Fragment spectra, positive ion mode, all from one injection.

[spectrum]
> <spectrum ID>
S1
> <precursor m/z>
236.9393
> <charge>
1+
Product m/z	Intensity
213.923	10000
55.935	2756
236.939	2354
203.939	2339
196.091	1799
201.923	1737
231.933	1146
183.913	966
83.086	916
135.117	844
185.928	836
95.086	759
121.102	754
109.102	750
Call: Unknown. Retention 0.1 min.

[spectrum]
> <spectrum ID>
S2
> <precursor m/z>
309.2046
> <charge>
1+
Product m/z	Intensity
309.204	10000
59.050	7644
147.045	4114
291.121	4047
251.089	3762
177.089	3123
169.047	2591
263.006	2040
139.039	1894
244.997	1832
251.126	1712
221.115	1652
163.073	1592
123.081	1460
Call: Fragments with one fitting formula: 139.039 C7H7O3+, 123.081 C8H11O+. Retention 0.4 min.

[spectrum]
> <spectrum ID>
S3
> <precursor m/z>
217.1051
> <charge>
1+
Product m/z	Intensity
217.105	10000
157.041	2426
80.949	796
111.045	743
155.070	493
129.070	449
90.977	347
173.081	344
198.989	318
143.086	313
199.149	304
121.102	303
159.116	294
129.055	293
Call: Fragments with one fitting formula: 155.070 C8H11O3+, 143.086 C11H11+, 129.070 C10H9+. Retention 1.1 min.

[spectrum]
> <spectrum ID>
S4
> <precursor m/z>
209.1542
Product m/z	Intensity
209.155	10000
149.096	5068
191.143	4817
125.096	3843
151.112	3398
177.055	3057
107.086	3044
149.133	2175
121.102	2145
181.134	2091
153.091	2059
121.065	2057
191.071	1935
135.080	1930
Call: Neutral losses: H2O to 191.143, C4H8 to 153.091, C2H4O2 to 149.133. Fragments with one fitting formula: 151.112 C10H15O+, 149.133 C11H17+, 149.096 C10H13O+, 135.080 C9H11O+, 125.096 C8H13O+, 121.102 C9H13+, 121.065 C8H9O+, 107.086 C8H11+. Retention 0.3 min.

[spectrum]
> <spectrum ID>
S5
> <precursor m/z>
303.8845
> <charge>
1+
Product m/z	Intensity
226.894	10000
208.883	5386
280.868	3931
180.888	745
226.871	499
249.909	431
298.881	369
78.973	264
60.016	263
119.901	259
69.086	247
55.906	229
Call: Likely inorganic or metal-containing ion. Confidence 0.80. Retention 0.1 min.

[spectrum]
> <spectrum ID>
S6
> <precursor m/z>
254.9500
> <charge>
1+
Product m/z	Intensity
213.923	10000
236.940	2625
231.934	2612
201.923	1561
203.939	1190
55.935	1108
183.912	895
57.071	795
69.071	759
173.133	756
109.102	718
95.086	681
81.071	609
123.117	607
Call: Probably not a sample metabolite as such: iron adduct ion, FeC7H6N3O2Cl+. Confidence 0.65. Retention 0.1 min.

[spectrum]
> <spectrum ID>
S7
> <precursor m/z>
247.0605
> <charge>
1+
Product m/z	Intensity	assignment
247.060	10000	precursor
229.050	4158	C13H9O4+ (H2O lost)
201.054	2279
163.039	1346	C9H7O3+ (C4H4O2 lost)
201.007	916
228.915	905
203.071	821	C12H11O3+ (CO2 lost)
219.018	724
191.070	678	C11H11O3+ (C2O2 lost)
161.060	638	C10H9O2+ (C3H2O3 lost)
173.060	613	C11H9O2+ (C2H2O3 lost)
102.971	587
188.960	583
100.880	511
Call: Likely formula C13H10O5 ([M+H]+, ion C13H11O5+). Confidence 0.87. Retention 1.2 min.
Structure candidates for C13H10O5 [M+H]+, most likely first: hispidin, O=c1cc(O)cc(C=Cc2ccc(O)c(O)c2)o1 34% | Citromycin, Cc1cc(=O)c2c(o1)-c1cc(O)c(O)cc1OC2 12% | something else 54%

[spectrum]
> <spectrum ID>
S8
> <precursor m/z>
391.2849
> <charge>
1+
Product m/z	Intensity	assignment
149.024	10000	C8H5O3+
355.263	5200
373.274	2196	C24H37O3+ (H2O lost)
159.117	2013	C12H15+
71.086	1697	C5H11+
167.034	1367	C8H7O4+
337.255	1312	C24H33O+ (3 H2O lost)
105.071	917	C8H9+
145.101	755	C11H13+
161.132	709	C12H17+
147.117	706	C11H15+
213.164	670	C16H21+ (C8H18O4 lost)
199.148	665	C15H19+ (C9H20O4 lost)
57.071	662	C4H9+
Call: [M+H]+ of C24H38O4; probably 12-Ketolithocholic acid, CC(CCC(=O)O)C1CCC2C3CCC4CC(O)CCC4(C)C3CC(=O)C12C or a near isomer. Confidence 0.75. Retention 1.2 min.
Structure candidates for C24H38O4 [M+H]+, most likely first: 12-Ketolithocholic acid, CC(CCC(=O)O)C1CCC2C3CCC4CC(O)CCC4(C)C3CC(=O)C12C 14% | 3beta-Hydroxy-11-oxo-5beta-cholan-24-oic Acid, CC(CCC(=O)O)C1CCC2C3CCC4CC(O)CCC4(C)C3C(=O)CC12C 12% | 3alpha,7beta-Dihydroxy-5beta-chol-22-en-24-oic Acid, CC(C=CC(=O)O)C1CCC2C3C(O)CC4CC(O)CCC4(C)C3CCC12C 6% | 7beta-Hydroxy-12-oxo-5beta-cholan-24-oic Acid, CC(CCC(=O)O)C1CCC2C3C(O)CC4CCCCC4(C)C3CC(=O)C12C 5% | something else 63%

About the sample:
Instrument: Q Exactive
Run type: blank
Dataset: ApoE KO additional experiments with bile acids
Keywords: Fecal, Mice, Bile acids
Repository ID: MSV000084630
